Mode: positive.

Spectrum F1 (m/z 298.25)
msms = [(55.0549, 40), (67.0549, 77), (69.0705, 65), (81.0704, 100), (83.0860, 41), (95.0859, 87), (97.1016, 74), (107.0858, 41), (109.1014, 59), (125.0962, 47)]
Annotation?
Low-mass fragments fit 125.0962 C8H13O+, 109.1014 C8H13+, 107.0858 C8H11+, 97.1016 C7H13+, 95.0859 C7H11+, 83.0860 C6H11+, 81.0704 C6H9+, 69.0705 C5H9+, 67.0549 C5H7+. Eluted at 298 s.

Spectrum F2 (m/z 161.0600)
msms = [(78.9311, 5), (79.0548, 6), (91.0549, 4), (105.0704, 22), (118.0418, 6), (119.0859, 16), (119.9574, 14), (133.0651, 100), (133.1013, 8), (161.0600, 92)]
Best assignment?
Low-mass fragments fit 105.0704 C8H9+, 79.0548 C6H7+. Eluted at 299 s.

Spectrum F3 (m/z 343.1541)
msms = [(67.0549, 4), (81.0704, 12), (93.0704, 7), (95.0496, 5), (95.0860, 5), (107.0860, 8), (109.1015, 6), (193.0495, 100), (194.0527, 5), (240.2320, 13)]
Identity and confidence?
Low-mass fragments fit 109.1015 C8H13+, 107.0860 C8H11+, 95.0860 C7H11+, 93.0704 C7H9+, 81.0704 C6H9+. Eluted at 300 s.

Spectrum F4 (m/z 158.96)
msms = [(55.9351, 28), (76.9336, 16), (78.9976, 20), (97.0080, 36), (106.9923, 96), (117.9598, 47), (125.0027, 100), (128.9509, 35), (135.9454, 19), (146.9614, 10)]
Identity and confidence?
Reads as calcium adduct ion (CaC4H2NO2Na+). Estimated probability 0.69. Eluted at 300 s.

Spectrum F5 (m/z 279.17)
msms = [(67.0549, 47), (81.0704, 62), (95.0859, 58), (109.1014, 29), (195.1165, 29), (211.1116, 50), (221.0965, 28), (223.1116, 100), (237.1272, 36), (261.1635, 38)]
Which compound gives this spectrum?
Low-mass fragments fit 109.1014 C8H13+, 95.0859 C7H11+, 81.0704 C6H9+, 67.0549 C5H7+. Eluted at 300 s.

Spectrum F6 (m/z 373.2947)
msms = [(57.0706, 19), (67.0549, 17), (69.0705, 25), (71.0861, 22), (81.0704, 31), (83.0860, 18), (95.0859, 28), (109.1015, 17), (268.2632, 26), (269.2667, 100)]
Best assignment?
Low-mass fragments fit 109.1015 C8H13+, 95.0859 C7H11+, 83.0860 C6H11+, 81.0704 C6H9+, 71.0861 C5H11+, 69.0705 C5H9+. Eluted at 303 s.

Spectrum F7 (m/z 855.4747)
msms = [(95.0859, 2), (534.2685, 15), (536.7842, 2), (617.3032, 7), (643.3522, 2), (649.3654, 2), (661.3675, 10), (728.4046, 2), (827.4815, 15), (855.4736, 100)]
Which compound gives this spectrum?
Low-mass fragments fit 95.0859 C7H11+. Eluted at 303 s.

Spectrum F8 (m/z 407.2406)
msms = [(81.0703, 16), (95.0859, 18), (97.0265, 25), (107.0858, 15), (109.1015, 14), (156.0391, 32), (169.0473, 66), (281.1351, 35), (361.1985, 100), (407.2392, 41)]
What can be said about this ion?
Low-mass fragments fit 109.1015 C8H13+, 107.0858 C8H11+, 95.0859 C7H11+, 81.0703 C6H9+. Eluted at 305 s.

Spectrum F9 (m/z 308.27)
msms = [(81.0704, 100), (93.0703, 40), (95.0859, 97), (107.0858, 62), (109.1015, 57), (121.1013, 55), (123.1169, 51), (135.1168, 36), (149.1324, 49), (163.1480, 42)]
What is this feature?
Low-mass fragments fit 163.1480 C12H19+, 149.1324 C11H17+, 135.1168 C10H15+, 123.1169 C9H15+, 109.1015 C8H13+, 107.0858 C8H11+, 95.0859 C7H11+, 93.0703 C7H9+, 81.0704 C6H9+. Eluted at 305 s.

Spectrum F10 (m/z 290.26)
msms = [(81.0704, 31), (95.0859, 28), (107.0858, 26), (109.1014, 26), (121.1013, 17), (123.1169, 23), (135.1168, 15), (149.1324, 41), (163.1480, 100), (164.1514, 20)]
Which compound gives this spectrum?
Low-mass fragments fit 163.1480 C12H19+, 149.1324 C11H17+, 135.1168 C10H15+, 123.1169 C9H15+, 109.1014 C8H13+, 107.0858 C8H11+, 95.0859 C7H11+, 81.0704 C6H9+. Eluted at 306 s.

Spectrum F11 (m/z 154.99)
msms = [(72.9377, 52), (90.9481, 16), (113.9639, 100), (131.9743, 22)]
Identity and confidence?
Likely inorganic or metal-containing ion. Estimated probability 0.80. Eluted at 306 s.

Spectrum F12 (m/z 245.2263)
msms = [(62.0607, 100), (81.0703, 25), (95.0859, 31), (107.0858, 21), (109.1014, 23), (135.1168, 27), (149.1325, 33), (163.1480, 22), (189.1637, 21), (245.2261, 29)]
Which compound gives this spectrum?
Low-mass fragments fit 163.1480 C12H19+, 149.1325 C11H17+, 135.1168 C10H15+, 109.1014 C8H13+, 107.0858 C8H11+, 95.0859 C7H11+, 81.0703 C6H9+. Eluted at 307 s.

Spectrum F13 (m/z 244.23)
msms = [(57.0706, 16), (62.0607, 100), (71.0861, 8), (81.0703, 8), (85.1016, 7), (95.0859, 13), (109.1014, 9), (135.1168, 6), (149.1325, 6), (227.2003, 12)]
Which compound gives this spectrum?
Unknown. Eluted at 307 s.

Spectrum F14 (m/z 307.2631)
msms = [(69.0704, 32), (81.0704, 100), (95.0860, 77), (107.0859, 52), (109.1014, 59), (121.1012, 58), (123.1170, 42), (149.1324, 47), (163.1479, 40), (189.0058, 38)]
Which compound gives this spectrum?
Low-mass fragments fit 163.1479 C12H19+, 149.1324 C11H17+, 123.1170 C9H15+, 109.1014 C8H13+, 107.0859 C8H11+, 95.0860 C7H11+, 81.0704 C6H9+, 69.0704 C5H9+. Eluted at 308 s.

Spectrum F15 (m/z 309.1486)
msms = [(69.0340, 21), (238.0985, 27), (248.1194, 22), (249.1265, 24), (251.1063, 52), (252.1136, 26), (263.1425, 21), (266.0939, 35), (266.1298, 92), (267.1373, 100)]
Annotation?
Low-mass fragments fit 69.0340 C4H5O+. Eluted at 308 s.

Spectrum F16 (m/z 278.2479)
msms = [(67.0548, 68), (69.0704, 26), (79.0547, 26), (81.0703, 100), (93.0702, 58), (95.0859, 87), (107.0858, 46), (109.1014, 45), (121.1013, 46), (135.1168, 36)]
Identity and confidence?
Low-mass fragments fit 135.1168 C10H15+, 109.1014 C8H13+, 107.0858 C8H11+, 95.0859 C7H11+, 93.0702 C7H9+, 81.0703 C6H9+, 79.0547 C6H7+, 69.0704 C5H9+, 67.0548 C5H7+. Eluted at 308 s.

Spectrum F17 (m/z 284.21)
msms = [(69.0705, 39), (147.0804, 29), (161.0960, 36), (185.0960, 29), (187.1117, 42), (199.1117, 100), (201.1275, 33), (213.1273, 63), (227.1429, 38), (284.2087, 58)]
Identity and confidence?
Low-mass fragments fit 69.0705 C5H9+. Eluted at 310 s.

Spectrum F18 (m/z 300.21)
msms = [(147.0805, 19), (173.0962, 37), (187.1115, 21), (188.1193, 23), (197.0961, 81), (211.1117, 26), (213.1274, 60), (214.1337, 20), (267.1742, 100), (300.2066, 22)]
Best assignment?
Reads as calcium adduct ion (CaC14H32N2O2+). Estimated probability 0.53. Eluted at 311 s.

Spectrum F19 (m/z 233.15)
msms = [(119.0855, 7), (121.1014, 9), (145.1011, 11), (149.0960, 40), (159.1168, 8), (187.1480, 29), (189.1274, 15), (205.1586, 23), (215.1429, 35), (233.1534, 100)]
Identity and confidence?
Not annotated. Eluted at 311 s.

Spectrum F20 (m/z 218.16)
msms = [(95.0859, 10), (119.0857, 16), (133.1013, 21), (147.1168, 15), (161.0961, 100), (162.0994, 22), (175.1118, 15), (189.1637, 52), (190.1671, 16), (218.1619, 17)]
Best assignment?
No annotation. Eluted at 312 s.

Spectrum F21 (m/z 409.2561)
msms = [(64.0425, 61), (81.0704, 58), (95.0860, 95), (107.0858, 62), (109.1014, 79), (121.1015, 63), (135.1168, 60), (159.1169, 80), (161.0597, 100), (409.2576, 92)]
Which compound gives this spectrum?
Low-mass fragments fit 159.1169 C12H15+, 135.1168 C10H15+, 109.1014 C8H13+, 107.0858 C8H11+, 95.0860 C7H11+, 81.0704 C6H9+. Eluted at 313 s.

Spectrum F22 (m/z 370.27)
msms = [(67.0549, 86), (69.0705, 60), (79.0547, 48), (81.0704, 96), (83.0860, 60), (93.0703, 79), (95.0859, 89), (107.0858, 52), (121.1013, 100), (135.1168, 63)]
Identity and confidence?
Low-mass fragments fit 135.1168 C10H15+, 107.0858 C8H11+, 95.0859 C7H11+, 93.0703 C7H9+, 83.0860 C6H11+, 81.0704 C6H9+, 79.0547 C6H7+, 69.0705 C5H9+, 67.0549 C5H7+. Eluted at 314 s.

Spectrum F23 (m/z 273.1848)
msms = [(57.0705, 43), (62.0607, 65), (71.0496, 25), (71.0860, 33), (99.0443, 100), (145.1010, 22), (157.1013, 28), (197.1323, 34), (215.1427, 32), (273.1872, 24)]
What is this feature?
Low-mass fragments fit 157.1013 C12H13+, 145.1010 C11H13+, 99.0443 C5H7O2+, 71.0860 C5H11+, 71.0496 C4H7O+. Eluted at 315 s.

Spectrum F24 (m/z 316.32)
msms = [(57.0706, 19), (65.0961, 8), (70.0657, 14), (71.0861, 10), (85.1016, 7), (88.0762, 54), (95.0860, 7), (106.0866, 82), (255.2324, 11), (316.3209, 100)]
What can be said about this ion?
Low-mass fragments fit 106.0866 C4H12NO2+, 95.0860 C7H11+, 88.0762 C4H10NO+, 85.1016 C6H13+, 71.0861 C5H11+, 70.0657 C4H8N+. Often a marker: 70.0657 (proline immonium); isomers are possible. Eluted at 316 s.

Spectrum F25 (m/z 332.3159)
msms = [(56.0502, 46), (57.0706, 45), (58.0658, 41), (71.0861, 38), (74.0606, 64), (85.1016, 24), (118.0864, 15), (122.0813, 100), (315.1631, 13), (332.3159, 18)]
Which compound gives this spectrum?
Low-mass fragments fit 122.0813 C4H12NO3+, 118.0864 C5H12NO2+, 85.1016 C6H13+, 74.0606 C3H8NO+, 71.0861 C5H11+. Eluted at 316 s.

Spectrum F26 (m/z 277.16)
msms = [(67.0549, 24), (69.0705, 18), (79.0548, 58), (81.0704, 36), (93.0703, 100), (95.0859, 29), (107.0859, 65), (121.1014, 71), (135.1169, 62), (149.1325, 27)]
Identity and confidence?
Low-mass fragments fit 107.0859 C8H11+, 95.0859 C7H11+, 93.0703 C7H9+, 81.0704 C6H9+, 79.0548 C6H7+, 69.0705 C5H9+. Eluted at 316 s.

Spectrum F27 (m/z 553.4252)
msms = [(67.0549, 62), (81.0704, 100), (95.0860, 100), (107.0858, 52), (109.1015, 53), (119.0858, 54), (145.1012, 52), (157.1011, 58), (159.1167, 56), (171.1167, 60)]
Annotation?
Low-mass fragments fit 171.1167 C13H15+, 159.1167 C12H15+, 157.1011 C12H13+, 145.1012 C11H13+, 119.0858 C9H11+, 109.1015 C8H13+, 107.0858 C8H11+, 95.0860 C7H11+, 81.0704 C6H9+. Eluted at 317 s.

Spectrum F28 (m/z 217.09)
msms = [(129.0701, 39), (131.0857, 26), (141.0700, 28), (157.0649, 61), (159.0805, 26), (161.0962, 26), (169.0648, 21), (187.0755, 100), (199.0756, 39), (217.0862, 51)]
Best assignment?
Unassigned. Eluted at 318 s.

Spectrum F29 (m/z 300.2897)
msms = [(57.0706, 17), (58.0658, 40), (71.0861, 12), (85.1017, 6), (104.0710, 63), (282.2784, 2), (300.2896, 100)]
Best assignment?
Low-mass fragments fit 104.0710 C4H10NO2+, 85.1017 C6H13+, 71.0861 C5H11+. Eluted at 318 s.

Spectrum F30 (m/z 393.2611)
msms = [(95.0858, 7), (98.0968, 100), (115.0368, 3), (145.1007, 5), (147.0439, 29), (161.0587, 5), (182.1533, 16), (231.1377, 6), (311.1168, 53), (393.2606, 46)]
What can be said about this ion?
Low-mass fragments fit 98.0968 C6H12N+, 95.0858 C7H11+. Eluted at 319 s.

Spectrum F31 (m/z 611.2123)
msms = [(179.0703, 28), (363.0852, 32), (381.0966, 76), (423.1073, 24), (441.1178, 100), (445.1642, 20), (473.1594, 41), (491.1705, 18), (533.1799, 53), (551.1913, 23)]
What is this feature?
Unassigned. Eluted at 319 s.

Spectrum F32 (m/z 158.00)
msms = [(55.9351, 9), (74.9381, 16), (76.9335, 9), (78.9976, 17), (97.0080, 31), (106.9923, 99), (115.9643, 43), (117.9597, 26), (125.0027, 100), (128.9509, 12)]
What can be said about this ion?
Likely inorganic or metal-containing ion. This scan alone may not settle the call. Estimated probability 0.78. Eluted at 319 s.

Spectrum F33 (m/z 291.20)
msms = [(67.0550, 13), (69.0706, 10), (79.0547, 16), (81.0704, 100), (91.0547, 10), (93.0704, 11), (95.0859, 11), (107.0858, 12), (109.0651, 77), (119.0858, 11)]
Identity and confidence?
Low-mass fragments fit 91.0547 C7H7+, 81.0704 C6H9+, 79.0547 C6H7+. Eluted at 320 s.

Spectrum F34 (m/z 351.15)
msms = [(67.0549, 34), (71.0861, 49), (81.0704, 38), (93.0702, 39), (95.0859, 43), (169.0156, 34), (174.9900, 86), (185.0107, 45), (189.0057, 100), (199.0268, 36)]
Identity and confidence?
Reads as nickel adduct ion (NiC15H33O3S+). Estimated probability 0.80. Eluted at 321 s.

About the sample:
Sample origin: Euphorbiaceae
MS platform: Q-Exactive Plus
Preparation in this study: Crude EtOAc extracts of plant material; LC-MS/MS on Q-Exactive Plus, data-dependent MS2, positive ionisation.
Material: plant crude extract
Extract: ethyl acetate
Setting: New Caledonia
Method: Q-Exactive Plus, ddMS2, positive mode
Study: New Caledonian Euphorbiaceae part2
MassIVE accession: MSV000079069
